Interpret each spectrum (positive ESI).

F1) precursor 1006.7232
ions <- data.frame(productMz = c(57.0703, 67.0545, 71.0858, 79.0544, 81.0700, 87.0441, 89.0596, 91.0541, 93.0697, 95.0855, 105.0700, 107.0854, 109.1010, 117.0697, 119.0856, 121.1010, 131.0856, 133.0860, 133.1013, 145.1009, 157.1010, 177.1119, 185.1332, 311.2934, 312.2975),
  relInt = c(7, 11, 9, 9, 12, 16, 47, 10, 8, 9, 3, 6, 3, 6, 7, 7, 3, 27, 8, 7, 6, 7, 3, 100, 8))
C50H104NO18+; most likely C50H100O18 as [M+NH4]+. No structure assigned. Observed at 500 s.
Peaks:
- m/z 311.2934 C20H39O2+
- m/z 177.1119 C8H17O4+
- m/z 157.1010 C12H13+
- m/z 145.1009 C11H13+
- m/z 121.1010 C9H13+
- m/z 119.0856 C9H11+
- m/z 117.0697 C9H9+
- m/z 107.0854 C8H11+
- m/z 95.0855 C7H11+
- m/z 93.0697 C7H9+
- m/z 91.0541 C7H7+
- m/z 89.0596 C4H9O2+
- m/z 87.0441 C4H7O2+
- m/z 81.0700 C6H9+
- m/z 79.0544 C6H7+
- m/z 71.0858 C5H11+
- m/z 67.0545 C5H7+
- m/z 57.0703 C4H9+
Chance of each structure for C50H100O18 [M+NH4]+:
- CCCCCCCCCCCCCCCCCC(=O)OCCOCCOCCOCCOCCOCCOCCOCCOCCOCCOCCOCCOCCOCCOCCOCCO (in silico): 16%
- not listed: 84%

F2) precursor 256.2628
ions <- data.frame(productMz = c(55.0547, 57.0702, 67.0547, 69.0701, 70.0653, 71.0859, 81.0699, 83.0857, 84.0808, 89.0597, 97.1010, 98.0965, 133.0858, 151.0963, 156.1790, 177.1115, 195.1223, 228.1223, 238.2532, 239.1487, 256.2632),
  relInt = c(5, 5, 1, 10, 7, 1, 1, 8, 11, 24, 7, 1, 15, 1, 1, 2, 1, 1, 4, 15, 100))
C16H34NO+; most likely C16H33NO as [M+H]+. No structure assigned. Observed at 504 s.
Peaks:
- m/z 256.2632 precursor
- m/z 238.2532 C16H32N+ loss of H2O
- m/z 98.0965 C6H12N+
- m/z 97.1010 C7H13+
- m/z 84.0808 C5H10N+
- m/z 83.0857 C6H11+
- m/z 81.0699 C6H9+
- m/z 71.0859 C5H11+
- m/z 70.0653 C4H8N+
- m/z 69.0701 C5H9+
- m/z 67.0547 C5H7+
- m/z 57.0702 C4H9+
- m/z 55.0547 C4H7+

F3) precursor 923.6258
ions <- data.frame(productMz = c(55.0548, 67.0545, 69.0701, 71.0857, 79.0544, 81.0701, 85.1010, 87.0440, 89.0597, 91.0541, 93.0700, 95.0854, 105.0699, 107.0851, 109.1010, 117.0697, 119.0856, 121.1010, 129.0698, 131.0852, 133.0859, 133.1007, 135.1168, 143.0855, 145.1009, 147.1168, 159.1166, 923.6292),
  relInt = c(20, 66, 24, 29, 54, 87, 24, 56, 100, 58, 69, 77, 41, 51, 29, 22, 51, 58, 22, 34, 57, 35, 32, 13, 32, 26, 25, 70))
Ion formula probably C46H92NaO16+. This scan alone may not settle the call. Observed at 502 s.
Peaks:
- m/z 923.6292 precursor
- m/z 159.1166 C12H15+
- m/z 147.1168 C11H15+
- m/z 145.1009 C11H13+
- m/z 143.0855 C11H11+
- m/z 135.1168 C10H15+
- m/z 131.0852 C10H11+
- m/z 129.0698 C10H9+
- m/z 121.1010 C9H13+
- m/z 119.0856 C9H11+
- m/z 117.0697 C9H9+
- m/z 109.1010 C8H13+
- m/z 107.0851 C8H11+
- m/z 105.0699 C8H9+
- m/z 95.0854 C7H11+
- m/z 93.0700 C7H9+
- m/z 91.0541 C7H7+
- m/z 89.0597 C4H9O2+
- m/z 87.0440 C4H7O2+
- m/z 85.1010 C6H13+
- m/z 81.0701 C6H9+
- m/z 79.0544 C6H7+
- m/z 71.0857 C5H11+
- m/z 69.0701 C5H9+
- m/z 67.0545 C5H7+
- m/z 55.0548 C4H7+
Chance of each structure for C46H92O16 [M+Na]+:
- CCCCCCCCCCCCCCCCCC(=O)OCCOCCOCCOCCOCCOCCOCCOCCOCCOCCOCCOCCOCCOCCO: 29%
- not listed: 71%

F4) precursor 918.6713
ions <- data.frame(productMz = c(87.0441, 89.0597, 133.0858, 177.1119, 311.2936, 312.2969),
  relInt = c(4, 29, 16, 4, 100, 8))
Likely CCCCCCCCCCCCCCCCCC(=O)OCCOCCOCCOCCOCCOCCOCCOCCOCCOCCOCCOCCOCCOCCO or a close isomer (C46H92O16, [M+NH4]+). Observed at 502 s.
Peaks:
- m/z 311.2936 C20H39O2+
- m/z 89.0597 C4H9O2+
- m/z 87.0441 C4H7O2+
Chance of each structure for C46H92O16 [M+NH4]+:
- CCCCCCCCCCCCCCCCCC(=O)OCCOCCOCCOCCOCCOCCOCCOCCOCCOCCOCCOCCOCCOCCO: 70%
- not listed: 30%

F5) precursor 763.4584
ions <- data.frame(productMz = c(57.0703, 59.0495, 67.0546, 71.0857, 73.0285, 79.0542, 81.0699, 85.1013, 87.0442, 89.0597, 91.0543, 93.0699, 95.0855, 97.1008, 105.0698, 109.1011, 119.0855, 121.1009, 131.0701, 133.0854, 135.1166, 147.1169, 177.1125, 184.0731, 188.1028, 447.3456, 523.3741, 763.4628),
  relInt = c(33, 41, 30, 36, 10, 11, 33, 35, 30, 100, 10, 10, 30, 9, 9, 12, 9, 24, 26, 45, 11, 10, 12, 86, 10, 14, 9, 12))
By mass alone: 147.1169 C11H15+, 135.1166 C10H15+, 131.0701 C6H11O3+, 121.1009 C9H13+, 119.0855 C9H11+, 109.1011 C8H13+, 105.0698 C8H9+, 97.1008 C7H13+, 95.0855 C7H11+, 93.0699 C7H9+, 91.0543 C7H7+, 89.0597 C4H9O2+, 87.0442 C4H7O2+, 85.1013 C6H13+, 81.0699 C6H9+, 79.0542 C6H7+, 73.0285 C3H5O2+, 71.0857 C5H11+, 67.0546 C5H7+, 59.0495 C3H7O+, 57.0703 C4H9+. Observed at 502 s.

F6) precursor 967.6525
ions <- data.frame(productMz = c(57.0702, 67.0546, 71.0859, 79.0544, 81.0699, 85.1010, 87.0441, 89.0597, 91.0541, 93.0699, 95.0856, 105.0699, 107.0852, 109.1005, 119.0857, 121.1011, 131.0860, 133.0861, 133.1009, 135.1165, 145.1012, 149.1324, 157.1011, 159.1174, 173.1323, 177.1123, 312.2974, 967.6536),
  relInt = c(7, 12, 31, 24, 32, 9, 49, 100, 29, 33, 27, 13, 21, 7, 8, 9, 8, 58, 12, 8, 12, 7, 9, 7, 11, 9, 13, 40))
C48H96NaO17+; most likely C48H96O17 as [M+Na]+. No structure assigned. Another ion of the same compound would help confirm this. Observed at 500 s.
Peaks:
- m/z 967.6536 precursor
- m/z 177.1123 C8H17O4+
- m/z 173.1323 C13H17+
- m/z 159.1174 C12H15+
- m/z 157.1011 C12H13+
- m/z 149.1324 C11H17+
- m/z 145.1012 C11H13+
- m/z 135.1165 C10H15+
- m/z 131.0860 C10H11+
- m/z 121.1011 C9H13+
- m/z 119.0857 C9H11+
- m/z 109.1005 C8H13+
- m/z 107.0852 C8H11+
- m/z 105.0699 C8H9+
- m/z 95.0856 C7H11+
- m/z 93.0699 C7H9+
- m/z 91.0541 C7H7+
- m/z 89.0597 C4H9O2+
- m/z 87.0441 C4H7O2+
- m/z 85.1010 C6H13+
- m/z 81.0699 C6H9+
- m/z 79.0544 C6H7+
- m/z 71.0859 C5H11+
- m/z 67.0546 C5H7+
- m/z 57.0702 C4H9+

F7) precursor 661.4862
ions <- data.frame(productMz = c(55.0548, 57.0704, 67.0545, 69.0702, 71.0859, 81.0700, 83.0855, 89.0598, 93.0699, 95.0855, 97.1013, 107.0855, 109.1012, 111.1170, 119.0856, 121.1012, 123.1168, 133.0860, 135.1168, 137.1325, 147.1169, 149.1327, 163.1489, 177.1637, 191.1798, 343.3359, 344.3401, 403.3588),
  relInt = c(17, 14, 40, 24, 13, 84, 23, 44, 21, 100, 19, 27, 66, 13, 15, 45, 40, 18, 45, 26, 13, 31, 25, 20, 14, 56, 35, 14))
C34H70NaO10+; most likely C34H70O10 as [M+Na]+. No structure assigned. Another ion of the same compound would help confirm this. Observed at 496 s.
Peaks:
- m/z 343.3359 C25H43+
- m/z 191.1798 C14H23+
- m/z 177.1637 C13H21+
- m/z 163.1489 C12H19+
- m/z 149.1327 C11H17+
- m/z 147.1169 C11H15+
- m/z 137.1325 C10H17+
- m/z 135.1168 C10H15+
- m/z 123.1168 C9H15+
- m/z 121.1012 C9H13+
- m/z 119.0856 C9H11+
- m/z 111.1170 C8H15+
- m/z 109.1012 C8H13+
- m/z 107.0855 C8H11+
- m/z 97.1013 C7H13+
- m/z 95.0855 C7H11+
- m/z 93.0699 C7H9+
- m/z 83.0855 C6H11+
- m/z 81.0700 C6H9+
- m/z 71.0859 C5H11+
- m/z 69.0702 C5H9+
- m/z 67.0545 C5H7+
- m/z 57.0704 C4H9+
- m/z 55.0548 C4H7+

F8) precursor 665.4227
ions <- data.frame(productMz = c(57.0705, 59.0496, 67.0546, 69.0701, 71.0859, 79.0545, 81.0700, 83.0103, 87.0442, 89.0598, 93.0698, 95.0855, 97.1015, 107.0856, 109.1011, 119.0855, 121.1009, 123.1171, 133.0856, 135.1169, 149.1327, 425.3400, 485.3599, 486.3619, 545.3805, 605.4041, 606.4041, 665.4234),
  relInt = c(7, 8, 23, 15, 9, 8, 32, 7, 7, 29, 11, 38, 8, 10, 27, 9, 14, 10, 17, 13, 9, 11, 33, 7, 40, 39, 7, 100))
Ion formula probably C35H62NaO10+. Observed at 496 s.
Peaks:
- m/z 665.4234 precursor
- m/z 545.3805 C31H54NaO6+
- m/z 485.3599 C29H50NaO4+
- m/z 425.3400 C27H46NaO2+
- m/z 149.1327 C11H17+
- m/z 135.1169 C10H15+
- m/z 123.1171 C9H15+
- m/z 121.1009 C9H13+
- m/z 119.0855 C9H11+
- m/z 109.1011 C8H13+
- m/z 107.0856 C8H11+
- m/z 97.1015 C7H13+
- m/z 95.0855 C7H11+
- m/z 93.0698 C7H9+
- m/z 87.0442 C4H7O2+
- m/z 83.0103 C2H4NaO2+
- m/z 81.0700 C6H9+
- m/z 79.0545 C6H7+
- m/z 71.0859 C5H11+
- m/z 69.0701 C5H9+
- m/z 67.0546 C5H7+
- m/z 59.0496 C3H7O+
- m/z 57.0705 C4H9+

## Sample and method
Organism or sample type: Homo sapiens
Instrument: Q Exactive
Study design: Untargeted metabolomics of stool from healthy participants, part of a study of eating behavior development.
Method: C18 RP-UHPLC, Q Exactive, positive mode
Extract: ethanol-water (9:1)
Material: stool
Clinical group: healthy
Study: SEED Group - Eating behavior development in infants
Tags: Metabolomics
Repository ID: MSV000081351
